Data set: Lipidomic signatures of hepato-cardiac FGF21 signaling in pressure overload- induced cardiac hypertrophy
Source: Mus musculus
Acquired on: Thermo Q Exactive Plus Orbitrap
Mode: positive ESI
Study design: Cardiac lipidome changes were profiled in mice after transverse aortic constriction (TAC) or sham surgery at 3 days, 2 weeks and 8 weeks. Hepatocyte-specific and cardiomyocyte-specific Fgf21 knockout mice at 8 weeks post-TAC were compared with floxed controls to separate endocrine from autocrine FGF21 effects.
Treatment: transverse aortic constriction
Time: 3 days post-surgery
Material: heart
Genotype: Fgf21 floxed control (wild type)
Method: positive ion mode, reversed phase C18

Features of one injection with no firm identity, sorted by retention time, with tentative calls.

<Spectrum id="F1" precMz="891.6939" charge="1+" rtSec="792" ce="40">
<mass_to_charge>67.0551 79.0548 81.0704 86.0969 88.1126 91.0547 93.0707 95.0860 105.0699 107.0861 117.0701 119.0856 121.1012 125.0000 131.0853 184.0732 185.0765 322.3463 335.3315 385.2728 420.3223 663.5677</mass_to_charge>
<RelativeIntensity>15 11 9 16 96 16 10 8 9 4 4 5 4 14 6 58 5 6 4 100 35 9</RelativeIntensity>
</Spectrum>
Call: Tentatively the lipid PC O-44:7 (C52H92NO7P, [M+NH4]+). This ion alone may not settle the call. (p = 0.57).
Peak formulas, by exact mass: m/z 67.0551 C5H7+; m/z 79.0548 C6H7+; m/z 81.0704 C6H9+; m/z 86.0969 C5H12N+; m/z 88.1126 C5H14N+; m/z 91.0547 C7H7+; m/z 93.0707 C7H9+; m/z 95.0860 C7H11+; m/z 105.0699 C8H9+; m/z 119.0856 C9H11+; m/z 121.1012 C9H13+; m/z 125.0000 C2H6O4P+; m/z 131.0853 C10H11+; m/z 184.0732 C5H15NO4P+; m/z 322.3463 C22H44N+

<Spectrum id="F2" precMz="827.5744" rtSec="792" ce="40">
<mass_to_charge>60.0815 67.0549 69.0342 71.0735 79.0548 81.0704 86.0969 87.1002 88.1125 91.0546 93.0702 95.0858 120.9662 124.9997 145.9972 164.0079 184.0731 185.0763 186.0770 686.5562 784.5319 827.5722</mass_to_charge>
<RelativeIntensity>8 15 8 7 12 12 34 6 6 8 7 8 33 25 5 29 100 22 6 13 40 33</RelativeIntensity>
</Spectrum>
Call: Ion formula probably C47H82NNaO7P+. The selected precursor is its M+1 isotope peak. (p = 0.72)

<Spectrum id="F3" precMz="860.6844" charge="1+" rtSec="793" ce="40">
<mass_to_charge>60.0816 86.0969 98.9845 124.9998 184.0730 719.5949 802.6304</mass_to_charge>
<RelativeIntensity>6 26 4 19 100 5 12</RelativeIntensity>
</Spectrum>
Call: Low-mass fragments fit 86.0969 C5H12N+, 60.0816 C3H10N+.

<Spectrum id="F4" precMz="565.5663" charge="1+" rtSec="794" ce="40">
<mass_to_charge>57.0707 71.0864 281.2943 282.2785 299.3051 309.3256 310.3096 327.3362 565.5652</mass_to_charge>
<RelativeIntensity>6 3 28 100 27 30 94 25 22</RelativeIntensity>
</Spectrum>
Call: Likely N-[2-(hexadecanoylamino)ethyl]octadecanamide, CCCCCCCCCCCCCCCCCC(=O)NCCNC(=O)CCCCCCCCCCCCCCC or a close isomer (C36H72N2O2, [M+H]+). Likely class: Fatty Acyls. (p = 0.73).
Possible structures for C36H72N2O2 [M+H]+ (probability): N-[2-(hexadecanoylamino)ethyl]octadecanamide, CCCCCCCCCCCCCCCCCC(=O)NCCNC(=O)CCCCCCCCCCCCCCC (0.73); something else (0.27)
Peak formulas, by exact mass: m/z 57.0707 C4H9+; m/z 281.2943 C18H37N2+; m/z 282.2785 C18H36NO+; m/z 299.3051 C18H39N2O+; m/z 309.3256 C20H41N2+; m/z 310.3096 C20H40NO+; m/z 327.3362 C20H43N2O+; m/z 565.5652 C36H73N2O2+ precursor

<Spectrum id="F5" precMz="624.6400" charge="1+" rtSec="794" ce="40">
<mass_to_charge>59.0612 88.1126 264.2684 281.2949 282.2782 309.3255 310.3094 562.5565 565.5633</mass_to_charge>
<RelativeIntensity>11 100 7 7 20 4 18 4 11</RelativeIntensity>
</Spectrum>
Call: Low-mass fragments fit 88.1126 C5H14N+, 59.0612 C2H7N2+. Candidate ion formulas, none certain: C44H82N+ (score 0.15, explains 50%).

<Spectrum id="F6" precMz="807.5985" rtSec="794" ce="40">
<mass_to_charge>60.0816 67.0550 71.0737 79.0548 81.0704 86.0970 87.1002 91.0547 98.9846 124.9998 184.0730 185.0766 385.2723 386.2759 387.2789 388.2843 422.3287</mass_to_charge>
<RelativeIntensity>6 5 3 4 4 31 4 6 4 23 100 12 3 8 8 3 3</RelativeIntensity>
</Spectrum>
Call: Tentatively the lipid PC O-38:7 (C46H80NO7P, [M+NH4]+). This ion alone may not settle the call. (p = 0.53) The spectrum may be mixed.
Peak formulas, by exact mass: m/z 60.0816 C3H10N+; m/z 67.0550 C5H7+; m/z 81.0704 C6H9+; m/z 86.0970 C5H12N+; m/z 91.0547 C7H7+; m/z 98.9846 H4O4P+; m/z 124.9998 C2H6O4P+; m/z 184.0730 C5H15NO4P+

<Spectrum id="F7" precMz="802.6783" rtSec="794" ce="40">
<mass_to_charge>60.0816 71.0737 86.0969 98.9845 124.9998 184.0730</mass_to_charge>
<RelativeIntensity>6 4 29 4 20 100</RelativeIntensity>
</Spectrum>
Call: Ion formula probably C45H93N3O6P+. This ion alone may not settle the call. (p = 0.66) The spectrum may be mixed.
Peak formulas, by exact mass: m/z 60.0816 C3H10N+; m/z 86.0969 C5H12N+; m/z 124.9998 C2H6O4P+

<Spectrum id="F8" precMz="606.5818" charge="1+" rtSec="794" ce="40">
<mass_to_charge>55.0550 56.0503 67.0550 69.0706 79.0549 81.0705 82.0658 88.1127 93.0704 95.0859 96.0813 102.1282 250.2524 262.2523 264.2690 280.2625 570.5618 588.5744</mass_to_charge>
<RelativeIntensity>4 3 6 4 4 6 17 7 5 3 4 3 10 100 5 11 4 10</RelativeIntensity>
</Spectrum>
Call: Tentatively the lipid Cer 39:2;O2 (C39H75NO3, [M+H]+). (p = 0.62).
Peak formulas, by exact mass: m/z 55.0550 C4H7+; m/z 67.0550 C5H7+; m/z 69.0706 C5H9+; m/z 81.0705 C6H9+; m/z 82.0658 C5H8N+; m/z 88.1127 C5H14N+; m/z 93.0704 C7H9+; m/z 250.2524 C17H32N+; m/z 262.2523 C18H32N+; m/z 264.2690 C18H34N+; m/z 588.5744 C39H74NO2+ loss of H2O

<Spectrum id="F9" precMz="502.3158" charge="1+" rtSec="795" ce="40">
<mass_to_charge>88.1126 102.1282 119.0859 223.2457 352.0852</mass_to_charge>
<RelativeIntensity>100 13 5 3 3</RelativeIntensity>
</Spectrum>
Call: Low-mass fragments fit 119.0859 C9H11+, 102.1282 C6H16N+, 88.1126 C5H14N+. Candidate ion formulas, none certain: C29H44NO6+ (score 0.55, explains 69%).

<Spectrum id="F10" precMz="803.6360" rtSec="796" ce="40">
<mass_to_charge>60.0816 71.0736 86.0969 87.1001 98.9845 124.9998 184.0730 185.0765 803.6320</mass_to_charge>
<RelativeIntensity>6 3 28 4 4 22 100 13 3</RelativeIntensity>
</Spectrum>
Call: Ion formula probably C46H89N2NaO5P+. This ion alone may not settle the call. (p = 0.59).
Peak formulas, by exact mass: m/z 60.0816 C3H10N+; m/z 86.0969 C5H12N+

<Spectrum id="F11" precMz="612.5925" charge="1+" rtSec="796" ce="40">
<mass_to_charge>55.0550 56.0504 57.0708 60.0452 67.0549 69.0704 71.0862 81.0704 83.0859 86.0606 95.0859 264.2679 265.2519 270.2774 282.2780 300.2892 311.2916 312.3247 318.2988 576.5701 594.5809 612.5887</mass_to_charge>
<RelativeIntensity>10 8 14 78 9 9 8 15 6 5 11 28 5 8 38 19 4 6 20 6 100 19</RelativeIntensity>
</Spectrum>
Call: Tentatively the lipid Cer 38:0;O3 (C38H77NO4, [M+H]+). (p = 0.67).
Peak formulas, by exact mass: m/z 55.0550 C4H7+; m/z 56.0504 C3H6N+; m/z 57.0708 C4H9+; m/z 60.0452 C2H6NO+; m/z 67.0549 C5H7+; m/z 69.0704 C5H9+; m/z 71.0862 C5H11+; m/z 81.0704 C6H9+; m/z 83.0859 C6H11+; m/z 86.0606 C4H8NO+; m/z 95.0859 C7H11+; m/z 264.2679 C18H34N+; m/z 265.2519 C18H33O+; m/z 300.2892 C18H38NO2+; m/z 576.5701 C38H74NO2+ loss of 2 H2O; m/z 594.5809 C38H76NO3+ loss of H2O; m/z 612.5887 C38H78NO4+ precursor

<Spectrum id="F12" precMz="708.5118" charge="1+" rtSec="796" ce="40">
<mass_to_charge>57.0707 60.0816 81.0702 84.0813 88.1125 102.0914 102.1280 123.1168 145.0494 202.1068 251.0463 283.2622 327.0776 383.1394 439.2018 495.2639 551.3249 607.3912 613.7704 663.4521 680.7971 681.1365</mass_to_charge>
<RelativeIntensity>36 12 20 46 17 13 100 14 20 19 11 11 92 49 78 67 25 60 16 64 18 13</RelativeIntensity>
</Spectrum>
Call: Low-mass fragments fit 123.1168 C9H15+, 102.1280 C6H16N+, 88.1125 C5H14N+, 84.0813 C5H10N+, 81.0702 C6H9+, 60.0816 C3H10N+, 57.0707 C4H9+. Candidate ion formulas, none certain: C37H76NO7P2+ (score 0.30, explains 90%).

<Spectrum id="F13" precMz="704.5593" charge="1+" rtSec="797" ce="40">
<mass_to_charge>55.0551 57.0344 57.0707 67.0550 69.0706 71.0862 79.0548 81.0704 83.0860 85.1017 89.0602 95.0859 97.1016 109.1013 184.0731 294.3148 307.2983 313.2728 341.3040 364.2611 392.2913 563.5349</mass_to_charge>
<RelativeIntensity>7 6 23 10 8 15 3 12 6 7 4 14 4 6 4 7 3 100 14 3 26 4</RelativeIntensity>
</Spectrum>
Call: Ion formula C39H79NO7P+; adduct and structure open.

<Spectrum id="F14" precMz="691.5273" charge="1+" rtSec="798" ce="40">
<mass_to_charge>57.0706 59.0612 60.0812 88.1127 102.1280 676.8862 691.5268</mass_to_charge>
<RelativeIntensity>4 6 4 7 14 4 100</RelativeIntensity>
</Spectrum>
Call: Ion formula probably C43H72NaO5+. This ion alone may not settle the call.

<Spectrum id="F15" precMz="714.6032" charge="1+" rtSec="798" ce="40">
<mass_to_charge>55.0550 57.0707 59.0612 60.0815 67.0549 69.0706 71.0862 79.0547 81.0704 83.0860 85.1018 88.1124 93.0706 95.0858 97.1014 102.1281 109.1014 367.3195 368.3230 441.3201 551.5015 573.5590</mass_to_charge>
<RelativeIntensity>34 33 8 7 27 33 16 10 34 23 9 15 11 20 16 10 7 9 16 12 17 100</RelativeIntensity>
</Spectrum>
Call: Low-mass fragments fit 109.1014 C8H13+, 102.1281 C6H16N+, 97.1014 C7H13+, 95.0858 C7H11+, 93.0706 C7H9+, 88.1124 C5H14N+, 85.1018 C6H13+, 83.0860 C6H11+, 81.0704 C6H9+, 79.0547 C6H7+, 71.0862 C5H11+, 69.0706 C5H9+, 67.0549 C5H7+, 60.0815 C3H10N+, 59.0612 C2H7N2+, 57.0707 C4H9+, 55.0550 C4H7+.

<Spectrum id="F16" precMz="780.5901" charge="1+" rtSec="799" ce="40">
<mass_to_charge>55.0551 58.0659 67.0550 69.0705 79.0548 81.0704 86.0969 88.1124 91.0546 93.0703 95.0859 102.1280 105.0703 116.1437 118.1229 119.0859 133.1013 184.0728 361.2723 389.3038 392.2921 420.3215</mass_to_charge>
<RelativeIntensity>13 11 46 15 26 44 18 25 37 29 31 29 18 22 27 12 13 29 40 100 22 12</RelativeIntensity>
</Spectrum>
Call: Ion formula C45H83NO7P+; adduct and structure open. Likely class: Glycerophospholipids. This scan alone may not settle the call. (p = 0.98).
Peak formulas, by exact mass: m/z 55.0551 C4H7+; m/z 58.0659 C3H8N+; m/z 67.0550 C5H7+; m/z 69.0705 C5H9+; m/z 79.0548 C6H7+; m/z 81.0704 C6H9+; m/z 86.0969 C5H12N+; m/z 88.1124 C5H14N+; m/z 91.0546 C7H7+; m/z 93.0703 C7H9+; m/z 95.0859 C7H11+; m/z 102.1280 C6H16N+; m/z 105.0703 C8H9+; m/z 116.1437 C7H18N+; m/z 118.1229 C6H16NO+; m/z 119.0859 C9H11+; m/z 133.1013 C10H13+; m/z 184.0728 C5H15NO4P+; m/z 392.2921 C20H43NO4P+

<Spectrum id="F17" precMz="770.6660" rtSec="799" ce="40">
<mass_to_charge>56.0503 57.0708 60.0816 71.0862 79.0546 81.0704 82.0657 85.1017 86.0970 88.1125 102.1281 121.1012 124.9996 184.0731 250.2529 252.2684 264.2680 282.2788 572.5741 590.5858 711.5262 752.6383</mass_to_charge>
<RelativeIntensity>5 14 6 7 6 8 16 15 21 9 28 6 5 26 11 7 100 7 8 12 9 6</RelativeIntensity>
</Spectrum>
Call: Low-mass fragments fit 121.1012 C9H13+, 102.1281 C6H16N+, 88.1125 C5H14N+, 86.0970 C5H12N+, 85.1017 C6H13+, 82.0657 C5H8N+, 81.0704 C6H9+, 79.0546 C6H7+, 71.0862 C5H11+, 60.0816 C3H10N+, 57.0708 C4H9+, 56.0503 C3H6N+.

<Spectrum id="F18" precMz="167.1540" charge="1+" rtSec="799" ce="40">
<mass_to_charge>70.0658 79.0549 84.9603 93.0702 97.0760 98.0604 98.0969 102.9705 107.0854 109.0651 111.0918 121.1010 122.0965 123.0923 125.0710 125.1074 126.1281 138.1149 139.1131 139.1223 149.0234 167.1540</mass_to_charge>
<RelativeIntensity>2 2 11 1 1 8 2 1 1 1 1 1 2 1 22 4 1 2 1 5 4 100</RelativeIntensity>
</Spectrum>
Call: Ion formula probably C10H19N2+.

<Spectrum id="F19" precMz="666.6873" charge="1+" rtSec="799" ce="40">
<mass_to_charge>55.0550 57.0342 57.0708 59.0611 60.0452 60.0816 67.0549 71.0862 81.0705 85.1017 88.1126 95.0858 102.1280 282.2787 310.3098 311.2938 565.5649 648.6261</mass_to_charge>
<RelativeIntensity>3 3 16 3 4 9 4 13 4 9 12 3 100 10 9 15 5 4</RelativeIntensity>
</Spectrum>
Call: Low-mass fragments fit 102.1280 C6H16N+, 88.1126 C5H14N+, 85.1017 C6H13+, 71.0862 C5H11+, 60.0816 C3H10N+, 57.0708 C4H9+. Candidate ion formulas, none certain: C47H88N+ (score 0.15, explains 62%).

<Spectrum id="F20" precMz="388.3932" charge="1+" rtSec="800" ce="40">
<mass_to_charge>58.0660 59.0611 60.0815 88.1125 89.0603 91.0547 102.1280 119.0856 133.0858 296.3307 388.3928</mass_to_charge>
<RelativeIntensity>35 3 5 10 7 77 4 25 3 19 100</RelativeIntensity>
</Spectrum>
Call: Likely N-Benzyldimethylstearyl ammonium, CCCCCCCCCCCCCCCCCC[N+](C)(C)Cc1ccccc1 or a close isomer (C27H50N, [M]+). Likely class: Benzene and substituted derivatives. (p = 0.80).
Possible structures for C27H50N [M]+ (probability): N-Benzyldimethylstearyl ammonium, CCCCCCCCCCCCCCCCCC[N+](C)(C)Cc1ccccc1 (0.80); hexadecyl-dimethyl-(1-phenylpropan-2-yl)azanium, CCCCCCCCCCCCCCCC[N+](C)(C)C(C)Cc1ccccc1 (0.12); something else (0.08)
Peak formulas, by exact mass: m/z 58.0660 C3H8N+; m/z 60.0815 C3H10N+; m/z 88.1125 C5H14N+; m/z 91.0547 C7H7+; m/z 102.1280 C6H16N+; m/z 119.0856 C9H11+; m/z 296.3307 C20H42N+ loss of C7H8; m/z 388.3928 C27H50N+ precursor

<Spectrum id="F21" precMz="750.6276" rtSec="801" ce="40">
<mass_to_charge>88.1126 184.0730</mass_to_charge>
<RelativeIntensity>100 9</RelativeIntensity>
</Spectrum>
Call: Tentatively the lipid PC O-34:0 (C42H86NO7P, [M+H]+). The selected precursor is its M+2 isotope peak. (p = 0.66) The spectrum may be mixed.

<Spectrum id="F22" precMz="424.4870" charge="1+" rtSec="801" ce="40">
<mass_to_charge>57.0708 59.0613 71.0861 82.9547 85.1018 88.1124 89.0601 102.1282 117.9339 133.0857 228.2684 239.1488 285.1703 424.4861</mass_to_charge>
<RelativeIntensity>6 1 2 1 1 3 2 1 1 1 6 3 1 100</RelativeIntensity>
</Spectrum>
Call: Ion formula probably C29H62N+. The call may need more than this one scan. (p = 0.57).
Possible structures (probability): N-methyl-N-tetradecyltetradecan-1-amine, CCCCCCCCCCCCCCN(C)CCCCCCCCCCCCCC as [M+H]+ (0.08); butyl-didodecyl-methylazanium, CCCCCCCCCCCC[N+](C)(CCCC)CCCCCCCCCCCC as [M]+ (0.03); something else (0.89)
Peak formulas, by exact mass: m/z 57.0708 C4H9+; m/z 71.0861 C5H11+; m/z 85.1018 C6H13+; m/z 88.1124 C5H14N+; m/z 102.1282 C6H16N+; m/z 228.2684 C15H34N+; m/z 424.4861 C29H62N+ precursor
